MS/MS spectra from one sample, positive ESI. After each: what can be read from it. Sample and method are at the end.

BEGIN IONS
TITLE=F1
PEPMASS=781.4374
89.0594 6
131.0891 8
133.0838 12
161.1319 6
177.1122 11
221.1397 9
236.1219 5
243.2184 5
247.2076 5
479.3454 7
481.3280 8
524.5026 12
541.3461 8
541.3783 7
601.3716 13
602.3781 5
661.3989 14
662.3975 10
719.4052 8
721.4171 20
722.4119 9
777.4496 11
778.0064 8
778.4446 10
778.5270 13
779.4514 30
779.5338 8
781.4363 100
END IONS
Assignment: Best ion formula, uncertain: C39H66NaO14+. A better scan would help confirm this. Elutes at 420 s.

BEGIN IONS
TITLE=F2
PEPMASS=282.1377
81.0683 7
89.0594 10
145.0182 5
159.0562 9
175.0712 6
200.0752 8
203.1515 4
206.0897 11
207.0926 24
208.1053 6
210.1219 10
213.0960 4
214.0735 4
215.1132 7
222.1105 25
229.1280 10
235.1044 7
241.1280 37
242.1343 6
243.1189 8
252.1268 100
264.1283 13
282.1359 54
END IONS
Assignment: Losses from the precursor: CH2O to 252.1268. Fragments with one fitting formula: 89.0594 C4H9O2+. No formula scored well. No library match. Elutes at 427 s.

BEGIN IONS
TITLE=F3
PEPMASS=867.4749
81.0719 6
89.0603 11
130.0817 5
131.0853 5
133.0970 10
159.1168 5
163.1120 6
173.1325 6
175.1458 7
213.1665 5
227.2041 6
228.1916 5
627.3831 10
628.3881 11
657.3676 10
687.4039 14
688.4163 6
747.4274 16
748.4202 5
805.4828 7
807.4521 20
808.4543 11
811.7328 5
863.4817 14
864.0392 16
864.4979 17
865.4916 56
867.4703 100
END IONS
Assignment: Losses from the precursor: C2H4O2 to 807.4521. Fragments with one fitting formula: 173.1325 C13H17+, 163.1120 C11H15O+, 159.1168 C12H15+, 131.0853 C10H11+, 89.0603 C4H9O2+. No formula scored well. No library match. Elutes at 421 s.

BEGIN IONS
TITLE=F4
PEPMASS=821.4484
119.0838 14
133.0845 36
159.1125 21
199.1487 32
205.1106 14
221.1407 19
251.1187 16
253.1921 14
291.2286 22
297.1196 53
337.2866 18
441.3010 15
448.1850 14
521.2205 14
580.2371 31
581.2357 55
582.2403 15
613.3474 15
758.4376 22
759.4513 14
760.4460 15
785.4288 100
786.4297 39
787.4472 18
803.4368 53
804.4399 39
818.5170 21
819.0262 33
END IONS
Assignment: Losses from the precursor: H2O to 803.4368, 2 H2O to 785.4288. No formula scored well. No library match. Elutes at 417 s.

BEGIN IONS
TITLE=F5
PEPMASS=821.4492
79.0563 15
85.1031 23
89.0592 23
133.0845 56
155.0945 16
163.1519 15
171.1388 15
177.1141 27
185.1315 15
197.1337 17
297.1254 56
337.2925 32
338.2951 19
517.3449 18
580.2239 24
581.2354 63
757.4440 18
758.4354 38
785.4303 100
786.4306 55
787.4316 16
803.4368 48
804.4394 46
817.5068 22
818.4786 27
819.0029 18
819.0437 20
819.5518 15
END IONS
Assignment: Losses from the precursor: H2O to 803.4368, 2 H2O to 785.4303. Fragments with one fitting formula: 89.0592 C4H9O2+. No formula scored well. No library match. Elutes at 418 s.

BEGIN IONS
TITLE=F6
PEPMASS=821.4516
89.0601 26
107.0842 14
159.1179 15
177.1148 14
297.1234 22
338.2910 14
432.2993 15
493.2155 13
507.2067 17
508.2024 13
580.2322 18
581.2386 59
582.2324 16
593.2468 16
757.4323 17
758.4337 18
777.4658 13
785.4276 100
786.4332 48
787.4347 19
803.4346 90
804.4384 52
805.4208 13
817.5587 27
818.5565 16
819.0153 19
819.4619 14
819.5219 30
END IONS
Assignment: Losses from the precursor: 2 H2O to 785.4276, CH2O2 + H2O to 757.4323. Fragments with one fitting formula: 89.0601 C4H9O2+. No formula scored well. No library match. Elutes at 419 s.

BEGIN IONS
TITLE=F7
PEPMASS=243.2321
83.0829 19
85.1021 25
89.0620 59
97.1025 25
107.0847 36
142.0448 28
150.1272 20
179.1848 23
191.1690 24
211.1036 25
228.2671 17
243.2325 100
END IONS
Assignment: Best ion formula, uncertain: C15H31O2+. Elutes at 433 s.

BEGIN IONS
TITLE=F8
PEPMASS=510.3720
81.0708 2
109.1022 2
135.1167 3
142.0264 100 C2H9NO4P+
143.0273 3
147.1166 3
149.1367 4
159.1199 2
161.1332 6 C12H17+
175.1488 3
189.1650 3
215.1820 2
223.1703 2
255.2338 5
257.2268 3
369.3522 41 C27H45+
370.3555 14
371.3578 3
493.3908 3
507.2949 5
508.2986 3
510.3723 4 precursor
END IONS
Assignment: [M+H]+ of C29H52NO4P; probably CC(C)CCCC(C)C1CCC2C3CC=C4CC(OP(=O)(O)OCCN)CCC4(C)C3CCC12C or a near isomer. (p = 0.76). Elutes at 417 s.
Candidates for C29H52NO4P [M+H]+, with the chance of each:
  CC(C)CCCC(C)C1CCC2C3CC=C4CC(OP(=O)(O)OCCN)CCC4(C)C3CCC12C, p=35%
  not listed, p=65%

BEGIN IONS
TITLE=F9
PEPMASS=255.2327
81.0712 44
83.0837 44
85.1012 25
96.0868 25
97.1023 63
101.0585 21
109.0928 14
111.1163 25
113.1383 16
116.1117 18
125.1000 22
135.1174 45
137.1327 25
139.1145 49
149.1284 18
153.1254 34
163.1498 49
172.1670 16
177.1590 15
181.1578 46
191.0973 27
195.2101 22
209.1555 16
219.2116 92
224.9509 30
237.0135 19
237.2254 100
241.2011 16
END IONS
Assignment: The ion is C16H31O2+. Elutes at 426 s.

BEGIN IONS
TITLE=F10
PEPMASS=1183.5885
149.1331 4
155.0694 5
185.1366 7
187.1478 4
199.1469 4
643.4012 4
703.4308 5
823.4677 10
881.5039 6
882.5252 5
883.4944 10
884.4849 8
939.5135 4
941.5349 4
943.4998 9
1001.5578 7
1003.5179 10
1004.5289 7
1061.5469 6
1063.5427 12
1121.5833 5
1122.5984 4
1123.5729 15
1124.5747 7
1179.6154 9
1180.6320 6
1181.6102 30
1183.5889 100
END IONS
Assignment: Fragments with one fitting formula: 149.1331 C11H17+. No formula scored well. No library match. Elutes at 418 s.

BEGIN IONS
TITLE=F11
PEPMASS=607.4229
89.0590 9
99.0770 4
107.0873 5
109.0996 5
121.0649 4
123.1193 4
133.0851 5
135.1172 8 C10H15+
159.0288 4 C6H7O5+
165.0914 100 C10H13O2+
166.0931 8
167.0924 4
177.1126 13
199.1360 5
199.1703 5
227.2028 4
309.1923 6
318.2087 5
347.2860 4
427.2890 4
431.3845 49
432.3948 18 C29H52O2+•
490.3178 5
547.3552 5
549.3381 12 C31H49O8+
600.9281 11
604.4192 14
605.3746 13
END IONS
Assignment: Best ion formula, uncertain: C35H59O8+. A better scan would help confirm this. (p = 0.77). Elutes at 418 s.

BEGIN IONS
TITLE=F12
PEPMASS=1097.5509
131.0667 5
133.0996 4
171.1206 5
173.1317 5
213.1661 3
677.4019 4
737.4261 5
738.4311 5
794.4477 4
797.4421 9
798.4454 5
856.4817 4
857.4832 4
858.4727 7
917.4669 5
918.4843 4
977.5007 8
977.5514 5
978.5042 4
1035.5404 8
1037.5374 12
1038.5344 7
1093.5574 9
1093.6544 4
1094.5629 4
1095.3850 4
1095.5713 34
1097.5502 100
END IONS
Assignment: Best ion formula, uncertain: C53H86NaO22+. A better scan would help confirm this. Elutes at 415 s.

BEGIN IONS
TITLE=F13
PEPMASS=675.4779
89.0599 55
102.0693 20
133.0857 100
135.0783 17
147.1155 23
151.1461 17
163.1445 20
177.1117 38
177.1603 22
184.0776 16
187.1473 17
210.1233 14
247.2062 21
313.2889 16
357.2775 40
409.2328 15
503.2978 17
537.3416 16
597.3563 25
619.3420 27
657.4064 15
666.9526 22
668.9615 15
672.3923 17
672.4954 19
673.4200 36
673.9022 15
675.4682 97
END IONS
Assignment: Fragments with one fitting formula: 89.0599 C4H9O2+. Ranked ion formulas (unconfirmed): C38H68NaO8+ 0.09. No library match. Elutes at 416 s.

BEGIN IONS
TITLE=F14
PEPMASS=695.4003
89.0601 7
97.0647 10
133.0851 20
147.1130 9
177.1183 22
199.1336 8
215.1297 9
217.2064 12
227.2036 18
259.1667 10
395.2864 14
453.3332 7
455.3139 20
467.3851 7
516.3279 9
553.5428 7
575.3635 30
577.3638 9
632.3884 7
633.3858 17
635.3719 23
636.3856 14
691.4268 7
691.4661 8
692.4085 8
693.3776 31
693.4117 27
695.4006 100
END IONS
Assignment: Best ion formula, uncertain: C35H60NaO12+. A better scan would help confirm this. Elutes at 419 s.

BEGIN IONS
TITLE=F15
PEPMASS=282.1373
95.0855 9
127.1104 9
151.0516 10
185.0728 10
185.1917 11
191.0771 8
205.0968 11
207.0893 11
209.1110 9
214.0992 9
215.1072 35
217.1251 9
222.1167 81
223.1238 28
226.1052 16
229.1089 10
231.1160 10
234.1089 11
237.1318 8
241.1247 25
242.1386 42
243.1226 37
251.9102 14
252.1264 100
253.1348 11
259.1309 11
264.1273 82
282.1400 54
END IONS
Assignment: Losses from the precursor: H2O to 264.1273, CH2O to 252.1264, C2H4O2 to 222.1167. Fragments with one fitting formula: 95.0855 C7H11+. No formula scored well. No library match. Elutes at 427 s.

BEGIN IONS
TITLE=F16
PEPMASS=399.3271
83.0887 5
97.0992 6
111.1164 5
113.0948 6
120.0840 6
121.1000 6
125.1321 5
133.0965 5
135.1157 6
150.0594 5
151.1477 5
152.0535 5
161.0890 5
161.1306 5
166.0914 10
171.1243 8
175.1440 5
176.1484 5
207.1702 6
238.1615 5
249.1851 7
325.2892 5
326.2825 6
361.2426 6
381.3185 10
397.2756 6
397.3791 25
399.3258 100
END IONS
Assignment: Best ion formula, uncertain: C27H43O2+. A better scan would help confirm this. Elutes at 430 s.

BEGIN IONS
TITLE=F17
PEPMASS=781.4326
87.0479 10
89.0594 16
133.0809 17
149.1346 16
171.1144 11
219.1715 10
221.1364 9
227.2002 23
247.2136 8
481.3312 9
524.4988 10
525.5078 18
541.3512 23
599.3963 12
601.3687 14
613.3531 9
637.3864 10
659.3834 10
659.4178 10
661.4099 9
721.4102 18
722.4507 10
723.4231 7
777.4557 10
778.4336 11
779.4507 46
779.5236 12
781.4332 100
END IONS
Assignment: Best ion formula, uncertain: C39H66NaO14+. A better scan would help confirm this. Elutes at 418 s.

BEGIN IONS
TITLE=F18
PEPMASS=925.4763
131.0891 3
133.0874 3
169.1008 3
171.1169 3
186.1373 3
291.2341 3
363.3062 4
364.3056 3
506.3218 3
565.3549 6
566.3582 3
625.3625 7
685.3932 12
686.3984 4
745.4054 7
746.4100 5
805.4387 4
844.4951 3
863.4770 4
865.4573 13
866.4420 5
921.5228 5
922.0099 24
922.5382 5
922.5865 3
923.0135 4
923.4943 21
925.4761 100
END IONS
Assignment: Best ion formula, uncertain: C45H74NaO18+. A better scan would help confirm this. Elutes at 420 s.

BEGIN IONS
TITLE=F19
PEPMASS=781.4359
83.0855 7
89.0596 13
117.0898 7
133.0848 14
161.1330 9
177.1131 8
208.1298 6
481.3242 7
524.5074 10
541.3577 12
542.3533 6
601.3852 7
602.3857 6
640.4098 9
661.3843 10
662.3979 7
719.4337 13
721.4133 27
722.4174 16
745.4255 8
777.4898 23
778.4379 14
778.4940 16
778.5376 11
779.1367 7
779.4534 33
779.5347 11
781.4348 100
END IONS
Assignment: Best ion formula, uncertain: C39H66NaO14+. A better scan would help confirm this. Elutes at 420 s.

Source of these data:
Source: Homo sapiens
Instrument: maXis
Preparation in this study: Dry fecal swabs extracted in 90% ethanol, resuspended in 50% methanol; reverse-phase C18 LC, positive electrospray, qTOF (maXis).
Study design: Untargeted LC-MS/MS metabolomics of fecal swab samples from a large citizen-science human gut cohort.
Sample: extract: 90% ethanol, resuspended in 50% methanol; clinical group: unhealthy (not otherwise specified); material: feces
Data set: AmericanGut3K dataset
Keywords: Fecal
Repository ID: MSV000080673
